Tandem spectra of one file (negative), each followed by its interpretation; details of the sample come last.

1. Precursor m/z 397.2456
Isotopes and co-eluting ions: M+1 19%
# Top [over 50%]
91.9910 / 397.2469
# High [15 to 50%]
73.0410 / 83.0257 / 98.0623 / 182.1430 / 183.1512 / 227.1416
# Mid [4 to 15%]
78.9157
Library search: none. Ranked ion formulas (unconfirmed): C19H33N4O5-, score 0.19. Low-mass fragments fit 73.0410 C2H5N2O-. It comes off at 497 s. CE 53.

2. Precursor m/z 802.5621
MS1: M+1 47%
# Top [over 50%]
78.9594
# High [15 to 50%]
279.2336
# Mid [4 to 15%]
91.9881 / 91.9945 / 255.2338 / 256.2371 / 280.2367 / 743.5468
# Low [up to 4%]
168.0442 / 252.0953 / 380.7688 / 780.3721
C43H81NO10P-; most likely C42H80NO8P as [M+HCOO]-. No structure assigned. Class: Glycerophospholipids. This scan alone may not settle the call. It comes off at 497 s. CE 53.
Assigned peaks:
  78.9594: O3P-
  255.2338: C16H31O2-
  279.2336: C18H31O2-
  743.5468: C41H78NO8P-•

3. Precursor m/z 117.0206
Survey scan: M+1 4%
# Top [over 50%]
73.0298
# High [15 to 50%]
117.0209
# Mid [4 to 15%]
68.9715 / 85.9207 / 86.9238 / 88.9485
Tentative composition C5HN4-. This ion alone may not settle the call. It comes off at 503 s. CE 53.

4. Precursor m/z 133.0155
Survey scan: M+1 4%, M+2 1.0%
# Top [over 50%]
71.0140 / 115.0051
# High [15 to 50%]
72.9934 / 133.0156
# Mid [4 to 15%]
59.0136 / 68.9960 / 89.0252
Tentative composition C5HN4O-. This scan alone may not settle the call. It comes off at 503 s. CE 53.

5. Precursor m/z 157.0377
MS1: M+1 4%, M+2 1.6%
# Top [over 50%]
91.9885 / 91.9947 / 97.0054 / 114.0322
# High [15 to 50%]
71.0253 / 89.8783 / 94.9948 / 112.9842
Tentatively Allantoin, NC(=O)NC1N=C(O)N=C1O or a related isomer (C4H6N4O3, [M-H]-). Much of the strong signal is not assigned to this ion. It comes off at 503 s. CE 53.

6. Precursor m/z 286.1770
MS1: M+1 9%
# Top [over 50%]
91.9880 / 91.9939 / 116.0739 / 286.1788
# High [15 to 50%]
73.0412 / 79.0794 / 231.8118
Composition C13H24N3O4-; not identified further. This scan alone may not settle the call. Much of the strong signal is not assigned to this ion. It comes off at 507 s. CE 53.

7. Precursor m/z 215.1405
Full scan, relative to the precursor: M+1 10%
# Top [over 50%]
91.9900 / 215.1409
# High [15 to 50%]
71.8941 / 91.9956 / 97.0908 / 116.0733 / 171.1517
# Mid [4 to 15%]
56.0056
Tentatively Valylvaline, CC(C)C(N)C(=O)NC(C(=O)O)C(C)C or a related isomer (C10H20N2O3, [M-H]-). It comes off at 493 s. CE 53.

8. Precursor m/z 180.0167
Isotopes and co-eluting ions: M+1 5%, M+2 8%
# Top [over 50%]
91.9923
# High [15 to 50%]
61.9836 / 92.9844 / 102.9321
Reads as inorganic or metal-containing ion. It comes off at 503 s. CE 53.

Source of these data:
Species: Mus musculus
Acquired on: Thermo Q Exactive Orbitrap
Treatment: intracerebroventricular leptin
Material: duodenum intestinal content
Time: 4 h after injection
Dose: 3 µg per mouse
Sample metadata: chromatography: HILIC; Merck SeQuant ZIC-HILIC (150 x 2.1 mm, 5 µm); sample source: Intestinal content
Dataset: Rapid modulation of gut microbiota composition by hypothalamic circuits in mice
